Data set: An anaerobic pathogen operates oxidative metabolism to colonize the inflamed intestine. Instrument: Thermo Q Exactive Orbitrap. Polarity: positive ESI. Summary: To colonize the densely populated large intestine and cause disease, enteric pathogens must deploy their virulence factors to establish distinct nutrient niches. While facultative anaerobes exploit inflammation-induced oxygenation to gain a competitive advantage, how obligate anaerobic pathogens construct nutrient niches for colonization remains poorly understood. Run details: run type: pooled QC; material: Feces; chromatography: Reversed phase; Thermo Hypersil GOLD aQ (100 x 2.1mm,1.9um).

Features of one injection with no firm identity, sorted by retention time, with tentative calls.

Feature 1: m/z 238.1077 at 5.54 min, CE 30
strong (>30%): 90.055 [C3H8NO2+] 107.049 [C7H7O+] 220.097 [C12H14NO3+] 238.107 [C12H16NO4+ precursor]
medium (5-30%): 70.065 [C4H8N+] 72.045 [C3H6NO+] 84.081 [C5H10N+] 86.097 [C5H12N+] 129.102 149.060 [C9H9O2+] 178.086 [C10H12NO2+]
weak (<5%): 72.081 [C4H10N+] 100.076 121.065 194.107 210.258 229.131
Annotation?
Tentatively 3-[3-(4-hydroxyphenyl)propanoylamino]propanoic acid, O=C(O)CCNC(=O)CCc1ccc(O)cc1 (C12H15NO4, [M+H]+). Confidence 0.52.
Candidates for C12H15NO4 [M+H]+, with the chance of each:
3-[3-(4-hydroxyphenyl)propanoylamino]propanoic acid, O=C(O)CCNC(=O)CCc1ccc(O)cc1: 0.52
2-[3-(4-hydroxyphenyl)propanoylamino]propanoic acid, CC(NC(=O)CCc1ccc(O)cc1)C(=O)O: 0.04
something else: 0.44

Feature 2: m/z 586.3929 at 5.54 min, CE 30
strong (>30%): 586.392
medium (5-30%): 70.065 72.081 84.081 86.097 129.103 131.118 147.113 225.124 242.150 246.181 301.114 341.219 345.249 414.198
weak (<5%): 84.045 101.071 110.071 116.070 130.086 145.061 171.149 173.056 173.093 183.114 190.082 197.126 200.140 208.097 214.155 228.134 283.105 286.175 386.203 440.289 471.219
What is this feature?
By mass alone: 173.093 C7H13N2O3+, 173.056 C6H9N2O4+, 171.149 C9H19N2O+, 147.113 C6H15N2O2+, 145.061 C5H9N2O3+, 131.118 C6H15N2O+, 130.086 C6H12NO2+, 129.103 C6H13N2O+, 116.070 C5H10NO2+, 110.071 C5H8N3+, 101.071 C4H9N2O+, 86.097 C5H12N+, 84.081 C5H10N+, 84.045 C4H6NO+, 72.081 C4H10N+, 70.065 C4H8N+. Often a marker: 86.097 (leucine or isoleucine immonium), 84.081 (lysine or pipecolate immonium), 70.065 (proline immonium); isomers are possible. No formula scored well. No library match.

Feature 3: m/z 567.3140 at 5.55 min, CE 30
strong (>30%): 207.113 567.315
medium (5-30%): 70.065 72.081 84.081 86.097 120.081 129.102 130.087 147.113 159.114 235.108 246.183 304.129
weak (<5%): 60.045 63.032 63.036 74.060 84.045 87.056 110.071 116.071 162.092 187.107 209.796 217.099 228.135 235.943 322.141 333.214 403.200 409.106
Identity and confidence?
By mass alone: 147.113 C6H15N2O2+, 130.087 C6H12NO2+, 129.102 C6H13N2O+, 120.081 C8H10N+, 116.071 C5H10NO2+, 110.071 C5H8N3+, 87.056 C3H7N2O+, 86.097 C5H12N+, 84.081 C5H10N+, 84.045 C4H6NO+, 72.081 C4H10N+, 70.065 C4H8N+, 60.045 C2H6NO+. Often a marker: 120.081 (phenylalanine immonium), 86.097 (leucine or isoleucine immonium), 84.081 (lysine or pipecolate immonium); isomers are possible. Tentative formulas, best first: C26H43N6O8+ (score 0.11, explains 88%). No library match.

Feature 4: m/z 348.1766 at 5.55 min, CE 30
strong (>30%): 74.060 [C3H8NO+] 86.097 [C5H12N+] 171.077 [C7H11N2O3+] 189.087 [C7H13N2O4+] 217.082 [C8H13N2O5+] 247.129 [C10H19N2O5+]
medium (5-30%): 56.050 [C3H6N+] 70.065 [C4H8N+] 72.081 [C4H10N+] 84.045 [C4H6NO+] 84.081 [C5H10N+] 101.071 [C4H9N2O+] 116.071 [C5H10NO2+] 120.081 [C8H10N+] 129.066 [C5H9N2O2+] 129.102 [C6H13N2O+] 132.102 [C6H14NO2+] 145.061 [C5H9N2O3+] 145.097 [C6H13N2O2+] 166.087 [C9H12NO2+] 201.124 [C9H17N2O3+] 212.091 [C10H14NO4+] 284.161 [C13H22N3O4+] 285.160 303.171 330.169
weak (<5%): 60.045 88.040 110.071 [C5H8N3+] 130.087 [C6H12NO2+] 153.067 156.078 173.055 183.114 [C9H15N2O2+] 217.058 229.118
Annotation?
Tentatively Thr-Asp-Ile, CCC(C)C(NC(=O)C(CC(=O)O)NC(=O)C(N)C(C)O)C(=O)O or a related isomer (C14H25N3O7, [M+H]+). Likely class: Polypeptides. Confidence 0.52.
Candidates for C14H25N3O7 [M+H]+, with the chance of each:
Thr-Asp-Ile, CCC(C)C(NC(=O)C(CC(=O)O)NC(=O)C(N)C(C)O)C(=O)O: 0.15
Thr-Asp-Leu, CC(C)CC(NC(=O)C(CC(=O)O)NC(=O)C(N)C(C)O)C(=O)O: 0.10
something else: 0.75

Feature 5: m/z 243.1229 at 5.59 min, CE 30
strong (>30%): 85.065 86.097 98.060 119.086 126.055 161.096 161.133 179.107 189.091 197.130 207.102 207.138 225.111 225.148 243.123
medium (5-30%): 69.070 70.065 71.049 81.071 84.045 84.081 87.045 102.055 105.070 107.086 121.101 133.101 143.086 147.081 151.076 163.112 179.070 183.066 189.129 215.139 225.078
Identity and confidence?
Mass differences fit 2 H2O to 207.102, 3 H2O to 189.091, CH2O2 + H2O to 179.107, C6H10O5 to 81.071. By mass alone: 151.076 C9H11O2+, 133.101 C10H13+, 121.101 C9H13+, 119.086 C9H11+, 107.086 C8H11+, 105.070 C8H9+, 98.060 C5H8NO+, 86.097 C5H12N+, 85.065 C5H9O+, 84.081 C5H10N+, 84.045 C4H6NO+, 71.049 C4H7O+, 70.065 C4H8N+, 69.070 C5H9+. Often a marker: 86.097 (leucine or isoleucine immonium), 84.081 (lysine or pipecolate immonium), 84.045 (glutamate or glutamine fragment); isomers are possible. No formula scored well. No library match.

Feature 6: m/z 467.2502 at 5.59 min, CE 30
strong (>30%): 467.250 [C22H35N4O7+ precursor]
medium (5-30%): 318.218 [C18H28N3O2+] 362.208 [C19H28N3O4+] 425.240 [C20H33N4O6+]
weak (<5%): 51.915 51.918 84.081 [C5H10N+] 86.097 [C5H12N+] 110.097 [C7H12N+] 128.107 [C7H14NO+] 130.086 191.118 [C11H15N2O+] 193.134 [C11H17N2O+] 252.171 [C13H22N3O2+] 275.176 296.161 [C14H22N3O4+] 316.203 320.197 [C17H26N3O3+] 320.234 336.229 337.260 377.255 379.232 379.281 380.218 [C19H30N3O5+] 381.250 [C19H33N4O4+] 405.250 421.246 [C21H33N4O5+] 423.260 [C21H35N4O5+] 449.240 [C22H33N4O6+]
Annotation?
Tentative composition C22H35N4O7+. Confidence 0.58.
Candidates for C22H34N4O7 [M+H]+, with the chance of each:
CC(=O)NC(CCCCN=c1ccn(CCCCC(NC(C)=O)C(=O)O)c(C)c1O)C(=O)O: 0.23
something else: 0.77

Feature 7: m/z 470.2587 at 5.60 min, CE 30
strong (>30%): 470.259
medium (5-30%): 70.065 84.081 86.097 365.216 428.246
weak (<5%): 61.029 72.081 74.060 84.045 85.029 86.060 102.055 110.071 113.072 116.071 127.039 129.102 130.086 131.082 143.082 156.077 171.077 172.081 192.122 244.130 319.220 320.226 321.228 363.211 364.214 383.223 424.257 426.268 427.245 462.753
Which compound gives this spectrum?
Mass differences fit CO2 to 426.268. By mass alone: 171.077 C7H11N2O3+, 156.077 C6H10N3O2+, 131.082 C5H11N2O2+, 130.086 C6H12NO2+, 129.102 C6H13N2O+, 127.039 C6H7O3+, 116.071 C5H10NO2+, 113.072 C5H9N2O+, 110.071 C5H8N3+, 102.055 C4H8NO2+, 86.097 C5H12N+, 86.060 C4H8NO+, 85.029 C4H5O2+, 84.081 C5H10N+, 84.045 C4H6NO+, 74.060 C3H8NO+, 72.081 C4H10N+, 70.065 C4H8N+, 61.029 C2H5O2+. Often a marker: 110.071 (histidine immonium), 86.097 (leucine or isoleucine immonium), 84.081 (lysine or pipecolate immonium); isomers are possible. No formula scored well. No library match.

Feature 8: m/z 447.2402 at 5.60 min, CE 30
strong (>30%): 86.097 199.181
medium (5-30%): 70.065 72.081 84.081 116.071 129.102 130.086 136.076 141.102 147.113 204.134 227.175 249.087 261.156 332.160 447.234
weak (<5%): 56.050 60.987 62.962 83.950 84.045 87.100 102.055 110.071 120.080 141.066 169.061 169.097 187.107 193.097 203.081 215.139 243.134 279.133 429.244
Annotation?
By mass alone: 147.113 C6H15N2O2+, 141.102 C7H13N2O+, 136.076 C8H10NO+, 130.086 C6H12NO2+, 129.102 C6H13N2O+, 116.071 C5H10NO2+, 86.097 C5H12N+, 84.081 C5H10N+, 72.081 C4H10N+, 70.065 C4H8N+. Often a marker: 136.076 (tyrosine immonium), 86.097 (leucine or isoleucine immonium), 84.081 (lysine or pipecolate immonium); isomers are possible. No formula scored well. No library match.

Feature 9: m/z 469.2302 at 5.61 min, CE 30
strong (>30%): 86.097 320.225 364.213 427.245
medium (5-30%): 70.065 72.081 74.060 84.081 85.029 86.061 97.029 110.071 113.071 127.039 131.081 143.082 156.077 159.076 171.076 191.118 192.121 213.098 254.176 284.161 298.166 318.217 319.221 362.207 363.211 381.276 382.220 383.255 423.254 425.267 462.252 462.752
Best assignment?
By mass alone: 171.076 C7H11N2O3+, 159.076 C6H11N2O3+, 156.077 C6H10N3O2+, 143.082 C6H11N2O2+, 131.081 C5H11N2O2+, 127.039 C6H7O3+, 113.071 C5H9N2O+, 110.071 C5H8N3+, 97.029 C5H5O2+, 86.097 C5H12N+, 85.029 C4H5O2+, 84.081 C5H10N+, 74.060 C3H8NO+, 72.081 C4H10N+, 70.065 C4H8N+. Often a marker: 86.097 (leucine or isoleucine immonium), 84.081 (lysine or pipecolate immonium), 70.065 (proline immonium); isomers are possible. No formula scored well. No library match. The spectrum may be mixed.

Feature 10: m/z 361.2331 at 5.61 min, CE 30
strong (>30%): 84.081 [C5H10N+] 361.233 [C17H33N2O6+ precursor]
medium (5-30%): 70.065 [C4H8N+] 86.097 [C5H12N+] 129.102 [C6H13N2O+] 130.086 [C6H12NO2+] 172.133 [C9H18NO2+] 187.109 [C8H15N2O3+] 301.213 [C15H29N2O4+]
weak (<5%): 56.050 60.044 72.081 [C4H10N+] 74.060 84.044 [C4H6NO+] 87.100 102.055 [C4H8NO2+] 110.071 116.071 [C5H10NO2+] 120.080 [C8H10N+] 131.050 132.053 136.076 [C8H10NO+] 154.122 157.134 [C8H17N2O+] 175.120 203.062 232.154 [C11H22NO4+] 238.180 [C14H24NO2+] 240.195 247.108 256.190 [C14H26NO3+] 269.160 284.186 [C15H26NO4+] 298.199 315.203 316.211
Annotation?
C17H33N2O6+; most likely C17H32N2O6 as [M+H]+. No structure assigned. Confidence 0.76.

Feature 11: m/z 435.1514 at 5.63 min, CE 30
strong (>30%): 143.045 [C5H7N2O3+] 159.092 [C10H11N2+] 274.119 [C14H16N3O3+] 302.114 [C15H16N3O4+]
medium (5-30%): 56.050 [C3H6N+] 70.029 [C3H4NO+] 70.065 [C4H8N+] 72.081 [C4H10N+] 84.045 [C4H6NO+] 84.081 [C5H10N+] 86.097 [C5H12N+] 102.055 [C4H8NO2+] 110.071 [C5H8N3+] 116.070 [C5H10NO2+] 120.081 [C8H10N+] 129.102 [C6H13N2O+] 130.065 [C9H8N+] 130.086 [C6H12NO2+] 132.081 [C9H10N+] 158.084 [C10H10N2+•] 169.076 [C11H9N2+] 170.060 [C11H8NO+] 187.087 [C11H11N2O+] 229.097 [C13H13N2O2+] 256.108 [C14H14N3O2+] 257.091 284.103 [C15H14N3O3+] 302.152 303.102 320.124 [C15H18N3O5+]
weak (<5%): 74.060 [C3H8NO+] 104.053 120.065 [C4H10NO3+] 183.092 [C12H11N2+] 239.081 [C14H11N2O2+] 274.085
What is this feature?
Tentatively NC(CC(=O)O)C(=O)NC(Cc1c[nH]c2ccccc12)C(=O)NC(CC(=O)O)C(=O)O or a related isomer (C19H22N4O8, [M+H]+). Confidence 0.61.
Candidates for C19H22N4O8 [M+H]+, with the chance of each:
NC(CC(=O)O)C(=O)NC(Cc1c[nH]c2ccccc12)C(=O)NC(CC(=O)O)C(=O)O: 0.61
something else: 0.39

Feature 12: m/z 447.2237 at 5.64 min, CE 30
strong (>30%): 70.065 [C4H8N+] 86.097 [C5H12N+] 116.071 [C5H10NO2+] 136.076 [C8H10NO+] 141.102 [C7H13N2O+] 169.097 [C8H13N2O2+] 279.134 [C14H19N2O4+] 332.160 [C17H22N3O4+] 447.225 [C22H31N4O6+ precursor]
medium (5-30%): 72.081 [C4H10N+] 84.081 [C5H10N+] 129.102 [C6H13N2O+] 143.119 [C7H15N2O+] 199.180 [C11H23N2O+]
weak (<5%): 56.050 64.050 82.044 84.045 87.100 102.056 104.053 119.050 120.081 [C8H10N+] 130.086 [C6H12NO2+] 147.113 207.114 227.177 249.867 261.156 287.141 304.166 332.121 350.173 376.160
What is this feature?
C22H31N4O6+; most likely C22H30N4O6 as [M+H]+. No structure assigned. Confidence 0.84.
Candidates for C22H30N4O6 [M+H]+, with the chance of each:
CC(NC(=O)C1CCCN1)C(=O)NC(Cc1ccc(O)cc1)C(=O)N1CCCC1C(=O)O (in silico): 0.08
CC(N)C(=O)N1CCCC1C(=O)NC(Cc1ccc(O)cc1)C(=O)N1CCCC1C(=O)O (in silico): 0.07
something else: 0.85

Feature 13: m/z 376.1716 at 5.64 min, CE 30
strong (>30%): 86.097 [C5H12N+] 132.102 [C6H14NO2+]
medium (5-30%): 70.065 [C4H8N+] 72.081 [C4H10N+] 84.045 [C4H6NO+] 84.081 [C5H10N+] 88.040 [C3H6NO2+] 102.055 [C4H8NO2+] 110.071 [C5H8N3+] 116.071 [C5H10NO2+] 129.102 [C6H13N2O+] 134.081 [C5H12NO3+] 181.061 [C8H9N2O3+] 199.072 [C8H11N2O4+] 201.124 [C9H17N2O3+] 208.868 215.139 [C10H19N2O3+] 217.082 [C8H13N2O5+] 227.066 [C9H11N2O5+] 245.076 [C9H13N2O6+] 247.130 [C10H19N2O5+] 294.144 [C14H20N3O4+] 312.156 [C14H22N3O5+] 340.151 [C15H22N3O6+] 358.161 [C15H24N3O7+]
weak (<5%): 56.050 [C3H6N+] 130.050 [C5H8NO3+] 130.087 136.076 139.050 [C6H7N2O2+] 155.082 166.086 173.129 183.113 212.092 229.118
Annotation?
Tentatively Glu-Asp-Ile, CCC(C)C(NC(=O)C(CC(=O)O)NC(=O)C(N)CCC(=O)O)C(=O)O or a related isomer (C15H25N3O8, [M+H]+). Confidence 0.51.
Candidates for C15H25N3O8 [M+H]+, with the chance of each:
Glu-Asp-Ile, CCC(C)C(NC(=O)C(CC(=O)O)NC(=O)C(N)CCC(=O)O)C(=O)O: 0.27
Glu-Asp-Leu, CC(C)CC(NC(=O)C(CC(=O)O)NC(=O)C(N)CCC(=O)O)C(=O)O: 0.08
something else: 0.65

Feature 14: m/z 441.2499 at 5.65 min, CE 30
strong (>30%): 84.081 [C5H10N+] 86.097 [C5H12N+] 120.081 [C8H10N+] 147.113 [C6H15N2O2+] 441.251 [C24H33N4O4+ precursor]
medium (5-30%): 70.065 [C4H8N+] 72.081 [C4H10N+] 110.071 [C5H8N3+] 116.071 [C5H10NO2+] 129.102 [C6H13N2O+] 130.086 [C6H12NO2+] 136.076 [C8H10NO+] 173.130 199.181 [C11H23N2O+] 251.140 [C13H19N2O3+] 267.150 [C17H19N2O+] 294.181 [C15H24N3O3+] 295.147
weak (<5%): 84.045 87.056 150.901 200.185 201.124 [C9H17N2O3+] 211.108 [C10H15N2O3+] 213.125 423.186 432.227
What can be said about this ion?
[M+H]+ of C24H32N4O4; probably phenylalanylphenylalanyllysine, NCCCCC(NC(=O)C(Cc1ccccc1)NC(=O)C(N)Cc1ccccc1)C(=O)O or a near isomer. Confidence 0.75.
Candidates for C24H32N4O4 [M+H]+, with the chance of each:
phenylalanylphenylalanyllysine, NCCCCC(NC(=O)C(Cc1ccccc1)NC(=O)C(N)Cc1ccccc1)C(=O)O: 0.75
something else: 0.25

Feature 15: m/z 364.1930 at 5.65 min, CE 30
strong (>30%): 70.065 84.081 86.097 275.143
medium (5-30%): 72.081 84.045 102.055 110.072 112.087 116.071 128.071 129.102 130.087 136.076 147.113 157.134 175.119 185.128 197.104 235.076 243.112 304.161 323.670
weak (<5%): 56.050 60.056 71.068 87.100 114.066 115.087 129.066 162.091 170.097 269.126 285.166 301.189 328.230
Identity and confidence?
By mass alone: 157.134 C8H17N2O+, 147.113 C6H15N2O2+, 136.076 C8H10NO+, 130.087 C6H12NO2+, 129.102 C6H13N2O+, 128.071 C6H10NO2+, 116.071 C5H10NO2+, 112.087 C5H10N3+, 110.072 C5H8N3+, 102.055 C4H8NO2+, 86.097 C5H12N+, 84.081 C5H10N+, 84.045 C4H6NO+, 72.081 C4H10N+, 70.065 C4H8N+. Often a marker: 136.076 (tyrosine immonium), 86.097 (leucine or isoleucine immonium), 84.081 (lysine or pipecolate immonium); isomers are possible. No formula scored well. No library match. The spectrum may be mixed.
